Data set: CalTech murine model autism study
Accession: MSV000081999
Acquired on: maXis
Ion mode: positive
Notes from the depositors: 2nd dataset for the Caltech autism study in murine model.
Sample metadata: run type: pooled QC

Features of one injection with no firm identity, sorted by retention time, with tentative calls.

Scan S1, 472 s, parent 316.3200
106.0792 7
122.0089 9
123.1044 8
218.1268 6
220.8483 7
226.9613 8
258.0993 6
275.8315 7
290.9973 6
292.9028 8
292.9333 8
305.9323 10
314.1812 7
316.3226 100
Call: Tentative composition C19H42NO2+. A better scan would help confirm this.

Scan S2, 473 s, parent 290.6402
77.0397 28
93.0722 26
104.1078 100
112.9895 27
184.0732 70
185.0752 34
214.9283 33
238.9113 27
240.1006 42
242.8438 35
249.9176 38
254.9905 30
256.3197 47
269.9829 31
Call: No confident match or formula.

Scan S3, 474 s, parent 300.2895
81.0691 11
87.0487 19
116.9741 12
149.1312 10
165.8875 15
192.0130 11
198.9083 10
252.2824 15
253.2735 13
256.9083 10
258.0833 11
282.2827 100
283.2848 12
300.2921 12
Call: The ion is C18H38NO2+.

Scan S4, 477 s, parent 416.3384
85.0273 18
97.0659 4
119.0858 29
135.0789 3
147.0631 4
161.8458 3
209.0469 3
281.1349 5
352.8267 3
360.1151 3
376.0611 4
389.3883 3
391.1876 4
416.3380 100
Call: Tentative composition C23H46NO5+. A better scan would help confirm this.

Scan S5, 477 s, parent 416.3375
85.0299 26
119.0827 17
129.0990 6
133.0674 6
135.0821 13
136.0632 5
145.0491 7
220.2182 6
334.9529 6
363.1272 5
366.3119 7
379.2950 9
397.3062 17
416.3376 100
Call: Tentative composition C23H46NO5+. A better scan would help confirm this.

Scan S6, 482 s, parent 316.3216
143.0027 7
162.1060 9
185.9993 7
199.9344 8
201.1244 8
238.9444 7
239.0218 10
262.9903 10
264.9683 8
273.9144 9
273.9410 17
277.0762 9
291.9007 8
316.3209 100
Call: Tentative composition C19H42NO2+. A better scan would help confirm this.

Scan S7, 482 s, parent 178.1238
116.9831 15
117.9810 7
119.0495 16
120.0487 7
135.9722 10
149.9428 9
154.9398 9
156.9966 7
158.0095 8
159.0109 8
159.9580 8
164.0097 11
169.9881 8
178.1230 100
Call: Tentative composition C11H16NO+. A better scan would help confirm this.

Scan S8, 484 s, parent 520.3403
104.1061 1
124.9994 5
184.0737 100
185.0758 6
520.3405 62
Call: Likely the lipid LPC 18:2 (C26H50NO7P, [M+H]+).
Peak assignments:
  520.3405: C26H51NO7P+ (precursor)
  184.0737: C5H15NO4P+
  124.9994: C2H6O4P+

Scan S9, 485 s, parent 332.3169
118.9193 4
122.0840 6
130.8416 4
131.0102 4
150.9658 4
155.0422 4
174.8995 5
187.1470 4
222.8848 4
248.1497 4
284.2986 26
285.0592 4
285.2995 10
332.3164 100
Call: Tentative composition C19H42NO3+. A better scan would help confirm this.

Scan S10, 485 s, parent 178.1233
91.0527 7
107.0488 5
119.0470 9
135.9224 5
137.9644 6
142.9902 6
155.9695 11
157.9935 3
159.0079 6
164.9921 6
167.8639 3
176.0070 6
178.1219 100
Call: The ion is C11H16NO+. A better scan would help confirm this.

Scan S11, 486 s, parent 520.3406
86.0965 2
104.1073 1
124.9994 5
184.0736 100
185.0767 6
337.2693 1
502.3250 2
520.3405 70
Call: Likely the lipid LPC 18:2 (C26H50NO7P, [M+H]+).
Peak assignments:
  520.3405: C26H51NO7P+ (precursor)
  184.0736: C5H15NO4P+
  124.9994: C2H6O4P+

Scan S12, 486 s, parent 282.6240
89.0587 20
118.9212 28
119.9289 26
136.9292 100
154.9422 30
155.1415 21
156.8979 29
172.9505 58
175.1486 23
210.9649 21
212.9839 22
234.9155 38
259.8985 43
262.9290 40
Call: Likely inorganic or metal-containing ion. A better scan would help confirm this.

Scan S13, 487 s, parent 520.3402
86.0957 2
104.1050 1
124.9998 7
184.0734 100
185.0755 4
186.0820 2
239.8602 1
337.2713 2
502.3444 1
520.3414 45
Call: Likely formula C26H50NO7P ([M+H]+, ion C26H51NO7P+). Class: Glycerophospholipids.
Peak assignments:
  520.3414: C26H51NO7P+ (precursor)
  184.0734: C5H15NO4P+
  124.9998: C2H6O4P+

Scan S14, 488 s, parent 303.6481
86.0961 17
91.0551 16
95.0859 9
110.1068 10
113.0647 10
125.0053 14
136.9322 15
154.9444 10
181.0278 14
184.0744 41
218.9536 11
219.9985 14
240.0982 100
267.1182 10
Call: Unassigned.

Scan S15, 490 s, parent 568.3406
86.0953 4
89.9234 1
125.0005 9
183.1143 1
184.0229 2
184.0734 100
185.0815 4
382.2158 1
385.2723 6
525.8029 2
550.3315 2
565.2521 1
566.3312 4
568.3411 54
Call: Likely formula C30H50NO7P ([M+H]+, ion C30H51NO7P+). Class: Glycerophospholipids.
Peak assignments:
  568.3411: C30H51NO7P+ (precursor)
  184.0734: C5H15NO4P+
  125.0005: C2H6O4P+
  86.0953: C5H12N+

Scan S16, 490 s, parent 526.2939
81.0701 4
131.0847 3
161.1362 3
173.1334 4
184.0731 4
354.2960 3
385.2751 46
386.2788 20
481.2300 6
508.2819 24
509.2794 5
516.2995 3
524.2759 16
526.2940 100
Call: Tentative composition C27H45NO7P+. Class: Glycerophospholipids.
Peak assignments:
  526.2940: C27H45NO7P+ (precursor)
  508.2819: C27H43NO6P+ (H2O lost)
  481.2300: C25H38O7P+ (C2H7N lost)
  385.2751: C25H37O3+ (C2H8NO4P lost)
  184.0731: C5H15NO4P+
  173.1334: C13H17+
  131.0847: C10H11+
  81.0701: C6H9+

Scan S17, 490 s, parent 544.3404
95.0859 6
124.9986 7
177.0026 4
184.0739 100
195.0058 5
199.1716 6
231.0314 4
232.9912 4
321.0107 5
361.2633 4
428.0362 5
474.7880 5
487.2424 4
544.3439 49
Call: Likely formula C28H50NO7P ([M+H]+, ion C28H51NO7P+).
Peak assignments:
  544.3439: C28H51NO7P+ (precursor)
  124.9986: C2H6O4P+
  95.0859: C7H11+

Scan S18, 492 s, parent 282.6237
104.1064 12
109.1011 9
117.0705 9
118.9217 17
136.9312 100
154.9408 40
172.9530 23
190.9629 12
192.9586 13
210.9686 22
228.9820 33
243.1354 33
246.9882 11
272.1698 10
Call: Likely inorganic or metal-containing ion.

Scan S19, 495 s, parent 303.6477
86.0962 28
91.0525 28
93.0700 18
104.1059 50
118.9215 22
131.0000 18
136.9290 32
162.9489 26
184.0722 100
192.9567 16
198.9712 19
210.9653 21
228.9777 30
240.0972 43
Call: No confident match or formula.

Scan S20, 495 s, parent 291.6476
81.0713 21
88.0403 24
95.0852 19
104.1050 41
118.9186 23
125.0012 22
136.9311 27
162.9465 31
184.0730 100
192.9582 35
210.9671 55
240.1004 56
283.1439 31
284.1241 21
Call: Unassigned.

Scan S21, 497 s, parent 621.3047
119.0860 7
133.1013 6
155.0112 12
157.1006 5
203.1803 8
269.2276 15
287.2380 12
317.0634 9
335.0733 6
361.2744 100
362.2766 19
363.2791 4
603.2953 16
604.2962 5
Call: Likely the lipid LPI 20:4 (C29H49O12P, [M+H]+).
Peak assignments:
  603.2953: C29H48O11P+ (H2O lost)
  361.2744: C23H37O3+
  287.2380: C20H31O+
  269.2276: C20H29+
  203.1803: C15H23+
  157.1006: C12H13+
  133.1013: C10H13+
  119.0860: C9H11+

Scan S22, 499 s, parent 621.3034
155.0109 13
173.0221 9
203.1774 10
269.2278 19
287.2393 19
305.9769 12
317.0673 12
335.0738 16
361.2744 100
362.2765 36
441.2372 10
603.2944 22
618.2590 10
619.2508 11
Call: Likely the lipid LPI 20:4 (C29H49O12P, [M+H]+).
Peak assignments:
  603.2944: C29H48O11P+ (H2O lost)
  441.2372: C23H38O6P+ (C6H12O6 lost)
  361.2744: C23H37O3+
  317.0673: C16H13O7+
  269.2278: C20H29+
  203.1774: C15H23+
  155.0109: C3H8O5P+

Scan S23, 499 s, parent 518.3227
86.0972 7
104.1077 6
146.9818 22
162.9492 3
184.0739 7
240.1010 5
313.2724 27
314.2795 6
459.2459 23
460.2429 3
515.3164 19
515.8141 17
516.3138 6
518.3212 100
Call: Likely the lipid LPC 16:0 (C24H50NO7P, [M+Na]+).
Peak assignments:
  460.2429: C20H40NNaO7P+ (C4H10 lost)
  459.2459: C21H41NaO7P+ (C3H9N lost)
  313.2724: C19H37O3+
  146.9818: C2H5NaO4P+
  104.1077: C5H14NO+
  86.0972: C5H12N+

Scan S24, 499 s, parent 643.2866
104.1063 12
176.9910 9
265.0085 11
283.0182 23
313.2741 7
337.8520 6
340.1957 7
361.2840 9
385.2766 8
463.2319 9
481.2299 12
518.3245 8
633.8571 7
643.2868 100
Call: Likely the lipid LPI 20:4 (C29H49O12P, [M+Na]+). A better scan would help confirm this.
Peak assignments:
  643.2868: C29H49NaO12P+ (precursor)
  481.2299: C23H39NaO7P+ (C6H10O5 lost)
  313.2741: C19H37O3+
  283.0182: C6H13NaO9P+
  176.9910: C3H7NaO5P+

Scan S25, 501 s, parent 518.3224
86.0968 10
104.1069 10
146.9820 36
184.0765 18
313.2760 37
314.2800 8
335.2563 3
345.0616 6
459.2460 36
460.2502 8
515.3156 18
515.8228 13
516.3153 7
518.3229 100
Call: Likely the lipid LPC 16:0 (C24H50NO7P, [M+Na]+).
Peak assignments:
  518.3229: C24H50NNaO7P+ (precursor)
  459.2460: C21H41NaO7P+ (C3H9N lost)
  184.0765: C12H10NO+
  146.9820: C2H5NaO4P+
  104.1069: C5H14NO+
  86.0968: C5H12N+

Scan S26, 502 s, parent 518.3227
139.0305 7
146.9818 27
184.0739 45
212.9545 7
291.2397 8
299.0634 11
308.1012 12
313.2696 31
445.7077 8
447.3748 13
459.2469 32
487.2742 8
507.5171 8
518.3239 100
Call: Tentative composition C24H50NNaO7P+.

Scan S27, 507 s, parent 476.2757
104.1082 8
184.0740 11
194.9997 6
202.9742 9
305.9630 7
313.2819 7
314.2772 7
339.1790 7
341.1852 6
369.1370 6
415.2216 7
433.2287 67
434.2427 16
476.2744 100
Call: A weak lead: LPE 16:0, C21H44NO7P, [M+Na]+.
Peak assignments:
  476.2744: C21H44NNaO7P+ (precursor)
  433.2287: C19H39NaO7P+ (C2H5N lost)
  415.2216: C19H37NaO6P+ (C2H7NO lost)

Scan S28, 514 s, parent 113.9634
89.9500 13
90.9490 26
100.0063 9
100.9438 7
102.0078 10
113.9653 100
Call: Likely inorganic or metal-containing ion. A better scan would help confirm this.

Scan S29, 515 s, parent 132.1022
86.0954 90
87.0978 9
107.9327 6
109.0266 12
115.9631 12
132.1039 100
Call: Candidate ion formulas, none certain: C6H14NO2+ 0.27.
